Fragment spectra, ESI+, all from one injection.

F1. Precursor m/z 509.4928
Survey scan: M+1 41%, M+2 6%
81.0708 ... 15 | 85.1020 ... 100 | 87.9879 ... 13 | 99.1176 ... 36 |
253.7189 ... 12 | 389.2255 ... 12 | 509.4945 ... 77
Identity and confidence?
Best ion formula, uncertain: C33H65O3+. Class: Glycerolipids. Confidence 0.83. Retention 16.8 min. CE 25.
Assigned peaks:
- 81.0708: C6H9+
- 85.1020: C6H13+
- 99.1176: C7H15+
- 509.4945: C33H65O3+ (precursor)

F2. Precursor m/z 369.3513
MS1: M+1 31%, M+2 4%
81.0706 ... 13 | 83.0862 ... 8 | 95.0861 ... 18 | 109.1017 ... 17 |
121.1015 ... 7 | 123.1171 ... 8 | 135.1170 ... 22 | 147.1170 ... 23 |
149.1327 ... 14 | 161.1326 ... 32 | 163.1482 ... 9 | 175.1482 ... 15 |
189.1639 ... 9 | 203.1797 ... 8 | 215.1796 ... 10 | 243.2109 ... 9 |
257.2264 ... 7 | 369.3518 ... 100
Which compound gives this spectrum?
Tentatively 5-beta-cholestan-3-beta,6-beta-diol, CC(C)CCCC(C)C1CCC2C3CC(O)C4CC(O)CCC4(C)C3CCC12C or a related isomer (C27H48O2, [M+H-2H2O]+). Class: Steroids and steroid derivatives. Confidence 0.68. Retention 16.8 min. CE 25.
Ranked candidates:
- 30% Cholesterol, CC(C)CCCC(C)C1CCC2C3CC=C4CC(O)CCC4(C)C3CCC12C as [M+H-H2O]+
- 5% 5-beta-cholestan-3-beta,6-beta-diol, CC(C)CCCC(C)C1CCC2C3CC(O)C4CC(O)CCC4(C)C3CCC12C as [M+H-2H2O]+
- 65% not listed
Assigned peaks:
- 81.0706: C6H9+
- 83.0862: C6H11+
- 95.0861: C7H11+
- 109.1017: C8H13+
- 121.1015: C9H13+
- 123.1171: C9H15+
- 135.1170: C10H15+
- 147.1170: C11H15+
- 149.1327: C11H17+
- 161.1326: C12H17+
- 163.1482: C12H19+
- 175.1482: C13H19+
- 189.1639: C14H21+
- 203.1797: C15H23+
- 215.1796: C16H23+
- 369.3518: C27H45+ (precursor)

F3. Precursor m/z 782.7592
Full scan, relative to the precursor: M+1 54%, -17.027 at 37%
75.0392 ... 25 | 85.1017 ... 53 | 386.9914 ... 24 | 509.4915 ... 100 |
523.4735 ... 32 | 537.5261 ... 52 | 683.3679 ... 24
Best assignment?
Best ion formula, uncertain: C49H100NO5+. A better scan would help confirm this. Retention 16.8 min. CE 25.

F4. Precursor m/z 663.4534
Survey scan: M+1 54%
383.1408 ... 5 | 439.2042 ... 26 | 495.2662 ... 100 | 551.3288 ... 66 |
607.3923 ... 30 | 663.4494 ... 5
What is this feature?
[M+H]+ of C42H63O4P, probably Tris(2,4-di-tert-butylphenyl)phosphate, CC(C)(C)c1ccc(OP(=O)(Oc2ccc(C(C)(C)C)cc2C(C)(C)C)Oc2ccc(C(C)(C)C)cc2C(C)(C)C)c(C(C)(C)C)c1. Retention 16.8 min. CE 25.

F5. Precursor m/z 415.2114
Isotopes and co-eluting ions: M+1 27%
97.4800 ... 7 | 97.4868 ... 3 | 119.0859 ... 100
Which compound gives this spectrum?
Best ion formula, uncertain: C24H31O6+. A better scan would help confirm this. Confidence 0.90. Retention 16.8 min. CE 25.
Ranked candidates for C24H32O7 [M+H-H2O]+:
- 22% Schizandrin, COc1cc2c(c(OC)c1OC)-c1c(cc(OC)c(OC)c1OC)CC(C)(O)C(C)C2
- 78% not listed
Assigned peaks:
- 119.0859: C9H11+

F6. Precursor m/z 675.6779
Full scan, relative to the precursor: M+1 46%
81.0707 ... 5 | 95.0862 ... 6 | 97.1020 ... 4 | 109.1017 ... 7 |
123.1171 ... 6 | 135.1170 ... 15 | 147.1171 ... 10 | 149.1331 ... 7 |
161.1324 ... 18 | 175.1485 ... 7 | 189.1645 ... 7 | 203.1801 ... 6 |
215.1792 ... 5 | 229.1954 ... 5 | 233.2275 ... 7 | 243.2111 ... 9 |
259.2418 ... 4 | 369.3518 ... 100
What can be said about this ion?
By mass alone: 149.1331 C11H17+, 147.1171 C11H15+, 135.1170 C10H15+, 123.1171 C9H15+, 109.1017 C8H13+, 95.0862 C7H11+, 81.0707 C6H9+. Retention 16.8 min. CE 25.

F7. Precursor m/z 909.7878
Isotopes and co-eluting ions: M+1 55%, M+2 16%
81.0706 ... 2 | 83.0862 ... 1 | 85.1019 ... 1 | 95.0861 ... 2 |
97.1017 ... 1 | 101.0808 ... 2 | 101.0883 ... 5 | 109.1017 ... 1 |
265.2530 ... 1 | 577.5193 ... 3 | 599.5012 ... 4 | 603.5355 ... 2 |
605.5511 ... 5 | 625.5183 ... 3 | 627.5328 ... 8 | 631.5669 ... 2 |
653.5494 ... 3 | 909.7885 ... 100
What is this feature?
Composition C57H106NaO6+; not identified further. Class: Glycerolipids. Confidence 0.93. Retention 16.8 min. CE 25.
Assigned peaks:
- 81.0706: C6H9+
- 83.0862: C6H11+
- 85.1019: C6H13+
- 95.0861: C7H11+
- 97.1017: C7H13+
- 109.1017: C8H13+
- 265.2530: C18H33O+
- 577.5193: C35H70NaO4+
- 625.5183: C39H70NaO4+
- 653.5494: C41H74NaO4+
- 909.7885: C57H106NaO6+ (precursor)

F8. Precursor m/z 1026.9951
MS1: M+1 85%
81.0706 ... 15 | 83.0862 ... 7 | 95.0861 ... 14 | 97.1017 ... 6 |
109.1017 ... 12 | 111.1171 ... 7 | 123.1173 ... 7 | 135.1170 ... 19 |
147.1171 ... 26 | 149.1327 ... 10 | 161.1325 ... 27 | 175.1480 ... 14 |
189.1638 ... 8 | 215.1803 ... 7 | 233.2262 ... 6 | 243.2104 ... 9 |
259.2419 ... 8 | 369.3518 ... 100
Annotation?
By mass alone: 149.1327 C11H17+, 147.1171 C11H15+, 135.1170 C10H15+, 123.1173 C9H15+, 111.1171 C8H15+, 109.1017 C8H13+, 97.1017 C7H13+, 95.0861 C7H11+, 83.0862 C6H11+, 81.0706 C6H9+. Retention 16.8 min. CE 25.

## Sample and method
Source: Homo sapiens
Mass spectrometer: Thermo Q Exactive Orbitrap
Sample metadata: blank injection
Strain: RCC4
Method: positive ion mode
Extract: methanol-chloroform lipid extraction
Genotype: control shRNA (shNC)
Medium: DMEM with 10% fetal bovine serum
Material: renal cancer cells
Title: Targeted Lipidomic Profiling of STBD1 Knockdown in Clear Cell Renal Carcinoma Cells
